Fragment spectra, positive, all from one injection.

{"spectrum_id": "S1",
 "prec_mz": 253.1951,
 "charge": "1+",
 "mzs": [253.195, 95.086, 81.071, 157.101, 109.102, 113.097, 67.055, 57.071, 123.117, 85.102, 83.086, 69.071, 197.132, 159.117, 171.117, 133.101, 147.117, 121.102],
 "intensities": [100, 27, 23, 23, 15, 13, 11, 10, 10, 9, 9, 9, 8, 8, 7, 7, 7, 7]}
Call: Likely formula C19H28O2 ([M+H-2H2O]+, ion C19H25+). Eluted at 328 s.
Peaks:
57.071 C4H9+
67.055 C5H7+
69.071 C5H9+
81.071 C6H9+
83.086 C6H11+
85.102 C6H13+
95.086 C7H11+
109.102 C8H13+
121.102 C9H13+
123.117 C9H15+
133.101 C10H13+
147.117 C11H15+
157.101 C12H13+
159.117 C12H15+
171.117 C13H15+
197.132 C15H17+
253.195 C19H25+ precursor
Possible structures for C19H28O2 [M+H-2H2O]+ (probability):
CC12C=CCC1C1C(O)C=C3CC(O)CCC3(C)C1CC2 (in silico), p=7%
CC12CCC(O)CC1=CC=C1C2CCC2(C)C(O)CCC12, p=6%
CC12CCC=CC1=CC(O)C1C2CCC2(C)C(O)CCC12 (in silico), p=3%
none of these, p=84%

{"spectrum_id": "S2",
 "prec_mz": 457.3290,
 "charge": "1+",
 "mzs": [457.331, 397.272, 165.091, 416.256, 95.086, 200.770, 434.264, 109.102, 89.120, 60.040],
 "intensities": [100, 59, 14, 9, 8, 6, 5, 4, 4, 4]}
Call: Ion formula probably C27H46NaO4+. Eluted at 333 s.
Peaks:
95.086 C7H11+
109.102 C8H13+
165.091 C10H13O2+
397.272 C24H38NaO3+
457.331 C27H46NaO4+ precursor
Possible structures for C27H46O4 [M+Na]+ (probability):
CCCCC1(C(O)C=CC2CCC(=O)C2CCCCC(C)(C)CC(=O)OCC)CCC1, p=11%
CC(C)CCCC(C)C1CCC(C2CC3OC34CC(O)CCC4(C)C2=O)C1(C)CCO, p=3%
none of these, p=86%

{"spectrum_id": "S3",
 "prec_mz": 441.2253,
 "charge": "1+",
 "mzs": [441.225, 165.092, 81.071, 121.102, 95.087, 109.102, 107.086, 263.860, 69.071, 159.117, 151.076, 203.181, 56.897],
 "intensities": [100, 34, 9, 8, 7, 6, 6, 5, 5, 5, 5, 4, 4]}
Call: Ion formula probably C24H34NaO6+. Eluted at 334 s.
Peaks:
69.071 C5H9+
81.071 C6H9+
95.087 C7H11+
107.086 C8H11+
109.102 C8H13+
121.102 C9H13+
151.076 C9H11O2+
159.117 C12H15+
165.092 C10H13O2+
203.181 C15H23+
441.225 C24H34NaO6+ precursor

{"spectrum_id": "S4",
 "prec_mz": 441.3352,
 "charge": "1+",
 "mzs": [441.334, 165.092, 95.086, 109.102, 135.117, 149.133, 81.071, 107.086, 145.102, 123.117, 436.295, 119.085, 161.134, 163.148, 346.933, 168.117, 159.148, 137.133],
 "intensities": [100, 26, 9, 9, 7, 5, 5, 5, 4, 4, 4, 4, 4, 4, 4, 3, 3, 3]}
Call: Formula candidates: C29H45O3+ (score 0.13, explains 66%). Low-mass fragments fit 163.148 C12H19+, 149.133 C11H17+, 145.102 C11H13+, 137.133 C10H17+, 135.117 C10H15+, 123.117 C9H15+, 119.085 C9H11+, 109.102 C8H13+, 107.086 C8H11+, 95.086 C7H11+. Eluted at 336 s.

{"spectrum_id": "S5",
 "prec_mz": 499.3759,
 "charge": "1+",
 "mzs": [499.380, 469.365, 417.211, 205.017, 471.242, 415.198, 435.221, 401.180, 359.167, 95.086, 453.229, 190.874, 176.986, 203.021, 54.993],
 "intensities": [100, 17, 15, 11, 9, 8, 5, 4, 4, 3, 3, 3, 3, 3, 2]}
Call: Neutral losses: CH2O to 469.365. Low-mass fragments fit 95.086 C7H11+. Eluted at 337 s.

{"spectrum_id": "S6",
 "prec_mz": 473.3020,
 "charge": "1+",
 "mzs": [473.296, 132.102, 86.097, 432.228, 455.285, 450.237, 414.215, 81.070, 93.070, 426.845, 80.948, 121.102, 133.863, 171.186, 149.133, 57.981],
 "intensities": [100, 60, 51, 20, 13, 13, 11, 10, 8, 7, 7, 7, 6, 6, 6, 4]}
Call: Low-mass fragments fit 171.186 C10H23N2+, 149.133 C11H17+, 132.102 C6H14NO2+, 121.102 C9H13+, 93.070 C7H9+, 86.097 C5H12N+, 81.070 C6H9+. Possible markers: 86.097 (leucine or isoleucine immonium). Eluted at 339 s.

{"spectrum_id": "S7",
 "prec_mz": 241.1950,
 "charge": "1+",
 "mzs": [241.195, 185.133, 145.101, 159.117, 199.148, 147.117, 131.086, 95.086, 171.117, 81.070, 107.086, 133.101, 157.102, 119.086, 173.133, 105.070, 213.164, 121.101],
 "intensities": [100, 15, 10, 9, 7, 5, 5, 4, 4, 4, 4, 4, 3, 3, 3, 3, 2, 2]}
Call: Likely formula C18H28O2 ([M+H-2H2O]+, ion C18H25+). Eluted at 339 s.
Peaks:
81.070 C6H9+
95.086 C7H11+
105.070 C8H9+
107.086 C8H11+
119.086 C9H11+
121.101 C9H13+
131.086 C10H11+
133.101 C10H13+
145.101 C11H13+
147.117 C11H15+
157.102 C12H13+
159.117 C12H15+
171.117 C13H15+
173.133 C13H17+
185.133 C14H17+
199.148 C15H19+
213.164 C16H21+
241.195 C18H25+ precursor
Possible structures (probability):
19 norandrosterone, CC12CCC3C4CCC(O)CC4CCC3C1CCC2=O as [M+H-2H2O]+, p=25%
CC1=C2CCC3C4=C(CCC3C2CC1)CC(O)CC4 as [M+H-H2O]+, p=8%
CC12CCC3C4=C(CCCC4)CCC3C1CCC2=O as [M+H-H2O]+, p=3%
none of these, p=64%

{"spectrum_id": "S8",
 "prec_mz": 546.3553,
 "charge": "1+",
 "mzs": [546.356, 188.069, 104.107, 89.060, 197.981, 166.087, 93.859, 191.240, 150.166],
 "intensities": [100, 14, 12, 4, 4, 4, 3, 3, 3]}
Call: Ion formula probably C26H54NNaO7P+. A better scan would help confirm this. Eluted at 341 s.
Peaks:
104.107 C5H14NO+
166.087 C9H12NO2+
546.356 C26H54NNaO7P+ precursor

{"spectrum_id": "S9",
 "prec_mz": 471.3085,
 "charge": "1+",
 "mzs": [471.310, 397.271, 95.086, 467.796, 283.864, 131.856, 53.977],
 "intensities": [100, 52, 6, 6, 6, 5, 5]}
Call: Ion formula probably C27H44NaO5+. Eluted at 348 s.

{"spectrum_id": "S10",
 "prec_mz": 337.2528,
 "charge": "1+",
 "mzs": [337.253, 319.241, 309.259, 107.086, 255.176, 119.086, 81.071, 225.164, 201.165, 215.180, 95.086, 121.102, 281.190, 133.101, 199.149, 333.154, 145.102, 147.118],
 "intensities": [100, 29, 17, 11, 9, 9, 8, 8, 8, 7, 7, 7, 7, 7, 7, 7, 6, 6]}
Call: Composition C24H33O+; not identified further. Eluted at 353 s.
Peaks:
81.071 C6H9+
95.086 C7H11+
107.086 C8H11+
119.086 C9H11+
121.102 C9H13+
133.101 C10H13+
145.102 C11H13+
147.118 C11H15+
199.149 C15H19+
201.165 C15H21+
215.180 C16H23+
225.164 C17H21+
255.176 C18H23O+
281.190 C20H25O+
309.259 C23H33+
337.253 C24H33O+ precursor

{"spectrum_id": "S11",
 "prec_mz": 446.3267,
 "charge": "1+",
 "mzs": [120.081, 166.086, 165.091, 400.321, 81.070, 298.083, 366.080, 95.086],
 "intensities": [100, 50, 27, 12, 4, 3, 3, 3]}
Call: Neutral losses: CH2O2 to 400.321. Low-mass fragments fit 120.081 C8H10N+. Possible markers: 120.081 (phenylalanine immonium). Eluted at 358 s.

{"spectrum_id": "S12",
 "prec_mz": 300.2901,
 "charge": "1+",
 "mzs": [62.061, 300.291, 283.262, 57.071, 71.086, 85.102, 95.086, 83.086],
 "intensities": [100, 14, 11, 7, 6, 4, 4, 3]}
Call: Likely Palmitoylethanolamide, CCCCCCCCCCCCCCCC(=O)NCCO or a close isomer (C18H37NO2, [M+H]+). Likely class: Organonitrogen compounds. Eluted at 366 s.
Peaks:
57.071 C4H9+
62.061 C2H8NO+
71.086 C5H11+
300.291 C18H38NO2+ precursor
Possible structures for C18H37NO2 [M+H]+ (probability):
Palmitoylethanolamide, CCCCCCCCCCCCCCCC(=O)NCCO, p=88%
none of these, p=12%

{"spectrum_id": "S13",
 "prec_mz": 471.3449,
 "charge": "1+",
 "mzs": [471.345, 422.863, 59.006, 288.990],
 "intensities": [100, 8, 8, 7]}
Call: Ion formula probably C28H48NaO4+. Eluted at 368 s.

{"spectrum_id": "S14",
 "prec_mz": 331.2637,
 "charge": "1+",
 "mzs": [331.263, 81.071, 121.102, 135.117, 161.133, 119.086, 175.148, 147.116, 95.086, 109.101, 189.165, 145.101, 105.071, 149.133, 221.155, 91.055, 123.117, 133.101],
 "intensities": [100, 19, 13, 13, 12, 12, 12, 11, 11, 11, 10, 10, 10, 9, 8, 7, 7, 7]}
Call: Tentatively the lipid FA 22:4;O (C22H36O3, [M+H-H2O]+). Eluted at 390 s.
Peaks:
81.071 C6H9+
91.055 C7H7+
95.086 C7H11+
105.071 C8H9+
109.101 C8H13+
119.086 C9H11+
121.102 C9H13+
123.117 C9H15+
133.101 C10H13+
135.117 C10H15+
145.101 C11H13+
147.116 C11H15+
149.133 C11H17+
161.133 C12H17+
175.148 C13H19+
189.165 C14H21+
221.155 C14H21O2+
331.263 C22H35O2+ precursor

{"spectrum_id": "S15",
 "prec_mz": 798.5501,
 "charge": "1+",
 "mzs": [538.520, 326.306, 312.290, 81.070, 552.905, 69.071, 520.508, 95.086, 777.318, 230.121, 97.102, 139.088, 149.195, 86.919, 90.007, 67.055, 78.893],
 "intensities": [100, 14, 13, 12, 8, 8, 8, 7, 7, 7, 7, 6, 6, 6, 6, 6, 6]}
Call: Tentatively the lipid PI-Cer 34:0;O3 (C40H80NO12P, [M+H]+). Eluted at 393 s.
Peaks:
67.055 C5H7+
69.071 C5H9+
81.070 C6H9+
95.086 C7H11+
97.102 C7H13+
312.290 C19H38NO2+
326.306 C20H40NO2+
520.508 C34H66NO2+
538.520 C34H68NO3+

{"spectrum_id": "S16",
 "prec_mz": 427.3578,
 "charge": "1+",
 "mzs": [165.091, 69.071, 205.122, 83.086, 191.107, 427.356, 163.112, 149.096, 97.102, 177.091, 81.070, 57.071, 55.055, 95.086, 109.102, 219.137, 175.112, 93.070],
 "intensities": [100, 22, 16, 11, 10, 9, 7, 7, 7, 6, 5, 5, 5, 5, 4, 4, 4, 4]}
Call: Likely formula C29H46O2 ([M+H]+, ion C29H47O2+). Likely class: Prenol lipids. Eluted at 396 s.
Peaks:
55.055 C4H7+
57.071 C4H9+
69.071 C5H9+
81.070 C6H9+
83.086 C6H11+
95.086 C7H11+
97.102 C7H13+
109.102 C8H13+
149.096 C10H13O+
163.112 C11H15O+
165.091 C10H13O2+
177.091 C11H13O2+
191.107 C12H15O2+
205.122 C13H17O2+
427.356 C29H47O2+ precursor
Possible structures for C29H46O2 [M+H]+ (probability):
CC(C)=CCCC(C)=CCCC(C)CCCC1(C)CCc2c(C)c(O)c(C)c(C)c2O1, p=49%
none of these, p=51%

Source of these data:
Organism or sample type: Homo sapiens
Acquired on: Q Exactive
Method: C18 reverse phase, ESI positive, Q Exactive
Material: feces
Clinical group: rheumatoid arthritis
Extract: methanol-water (1:1)
Treatment: anti-inflammatory diet
Time: visit T1
Study: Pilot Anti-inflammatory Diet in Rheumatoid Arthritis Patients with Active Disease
